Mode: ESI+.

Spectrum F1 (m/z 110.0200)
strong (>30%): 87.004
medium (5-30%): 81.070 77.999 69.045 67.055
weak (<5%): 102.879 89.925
Likely magnesium adduct ion: MgC2H4N3O+. This scan alone may not settle the call. (p = 0.90). RT = 3.5 min

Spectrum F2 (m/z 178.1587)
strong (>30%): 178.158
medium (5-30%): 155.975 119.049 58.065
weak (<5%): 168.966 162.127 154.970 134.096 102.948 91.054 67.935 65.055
Best ion formula, uncertain: C12H20N+. RT = 4.2 min

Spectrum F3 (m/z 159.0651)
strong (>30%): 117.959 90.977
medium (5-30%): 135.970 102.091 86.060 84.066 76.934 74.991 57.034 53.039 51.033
Likely inorganic or metal-containing ion. (p = 0.80). RT = 4.5 min

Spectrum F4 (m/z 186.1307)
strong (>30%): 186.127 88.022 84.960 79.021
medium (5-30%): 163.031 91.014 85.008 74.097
Best ion formula, uncertain: C10H20NS+. This scan alone may not settle the call. RT = 4.0 min

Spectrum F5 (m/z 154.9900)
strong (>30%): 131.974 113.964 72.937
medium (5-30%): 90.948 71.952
Likely inorganic or metal-containing ion. (p = 0.80). RT = 3.6 min

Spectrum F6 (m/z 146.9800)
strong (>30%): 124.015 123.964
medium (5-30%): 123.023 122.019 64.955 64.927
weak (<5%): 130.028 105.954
Likely inorganic or metal-containing ion. This scan alone may not settle the call. (p = 0.77). RT = 3.7 min

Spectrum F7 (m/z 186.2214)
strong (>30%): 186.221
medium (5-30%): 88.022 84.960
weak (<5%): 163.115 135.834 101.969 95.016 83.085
Best ion formula, uncertain: C12H28N+. RT = 3.9 min

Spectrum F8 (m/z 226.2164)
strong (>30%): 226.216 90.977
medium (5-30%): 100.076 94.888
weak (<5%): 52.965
Ion formula C14H28NO+; adduct and structure open. This scan alone may not settle the call. RT = 4.4 min

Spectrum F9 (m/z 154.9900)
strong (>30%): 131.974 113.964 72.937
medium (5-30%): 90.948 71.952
Likely inorganic or metal-containing ion. (p = 0.80). RT = 4.6 min

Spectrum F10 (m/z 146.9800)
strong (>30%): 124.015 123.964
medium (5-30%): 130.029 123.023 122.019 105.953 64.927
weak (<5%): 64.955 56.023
Likely inorganic or metal-containing ion. This scan alone may not settle the call. (p = 0.78). RT = 4.1 min

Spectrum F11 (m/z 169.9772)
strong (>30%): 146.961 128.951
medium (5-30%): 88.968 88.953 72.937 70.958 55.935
Likely inorganic or metal-containing ion. (p = 0.80). RT = 4.4 min

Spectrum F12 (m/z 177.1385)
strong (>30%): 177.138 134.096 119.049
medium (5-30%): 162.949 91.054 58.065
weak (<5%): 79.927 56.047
Ion C11H17N2+, likely [M+H]+ of C11H16N2; structure open. (p = 0.85). RT = 4.7 min.
Possible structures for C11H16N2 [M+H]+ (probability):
- 1-(3-Methylphenyl)piperazine, Cc1cccc(N2CCNCC2)c1: 0.20
- 1-(4-methylphenyl)piperazine, Cc1ccc(N2CCNCC2)cc1: 0.05
- Ortho-Methylphenylpiperazine, Cc1ccccc1N1CCNCC1: 0.03
- 1-methyl-3-phenylpiperazine, CN1CCNC(c2ccccc2)C1: 0.03
- other: 0.69
Annotated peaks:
- 58.065: C3H8N+ (C8H9N lost)
- 91.054: C7H7+ (C4H10N2 lost)
- 134.096: C9H12N+ (C2H5N lost)
- 177.138: C11H17N2+ precursor

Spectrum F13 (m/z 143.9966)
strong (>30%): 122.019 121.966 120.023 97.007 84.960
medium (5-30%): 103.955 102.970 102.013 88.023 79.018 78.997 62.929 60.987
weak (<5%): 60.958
Likely inorganic or metal-containing ion. This scan alone may not settle the call. (p = 0.78). RT = 3.9 min

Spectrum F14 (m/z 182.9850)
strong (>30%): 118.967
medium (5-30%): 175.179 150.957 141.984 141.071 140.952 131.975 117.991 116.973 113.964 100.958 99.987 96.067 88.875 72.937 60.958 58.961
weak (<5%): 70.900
Likely inorganic or metal-containing ion. (p = 0.80). RT = 4.6 min

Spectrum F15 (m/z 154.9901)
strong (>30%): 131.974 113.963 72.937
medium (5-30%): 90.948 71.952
Likely inorganic or metal-containing ion. (p = 0.80). RT = 4.0 min

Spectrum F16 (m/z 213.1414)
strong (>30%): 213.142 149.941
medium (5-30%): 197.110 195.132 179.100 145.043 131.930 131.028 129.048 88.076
Neutral losses: H2O to 195.132. No confident formula. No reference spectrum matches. RT = 3.6 min

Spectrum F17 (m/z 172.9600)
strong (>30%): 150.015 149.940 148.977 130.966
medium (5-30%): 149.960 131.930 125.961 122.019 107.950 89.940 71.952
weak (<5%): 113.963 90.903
Likely inorganic or metal-containing ion. (p = 0.80). RT = 4.6 min

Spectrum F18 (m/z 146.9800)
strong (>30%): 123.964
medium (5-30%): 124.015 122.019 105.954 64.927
Likely inorganic or metal-containing ion. This scan alone may not settle the call. (p = 0.78). RT = 4.6 min

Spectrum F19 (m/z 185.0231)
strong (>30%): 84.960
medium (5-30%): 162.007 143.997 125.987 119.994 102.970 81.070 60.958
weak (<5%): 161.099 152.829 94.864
Likely inorganic or metal-containing ion. (p = 0.80). RT = 3.5 min

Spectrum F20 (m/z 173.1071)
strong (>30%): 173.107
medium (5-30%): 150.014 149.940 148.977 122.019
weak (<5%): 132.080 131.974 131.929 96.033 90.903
Ion formula C11H13N2+; adduct and structure open. This scan alone may not settle the call. RT = 4.2 min

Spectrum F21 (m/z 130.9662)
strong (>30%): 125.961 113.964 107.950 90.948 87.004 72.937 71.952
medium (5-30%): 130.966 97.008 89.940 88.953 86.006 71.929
Likely inorganic or metal-containing ion. (p = 0.80). RT = 3.6 min

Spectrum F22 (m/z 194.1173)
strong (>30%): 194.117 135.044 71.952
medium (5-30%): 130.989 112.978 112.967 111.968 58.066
Ion C11H16NO2+, likely [M]+ of C11H16NO2; structure open. RT = 3.7 min

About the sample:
Acquired on: Q Exactive
Sample: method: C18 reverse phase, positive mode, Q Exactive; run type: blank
Title: CMI - SEED - Cecum Metabolomics
Repository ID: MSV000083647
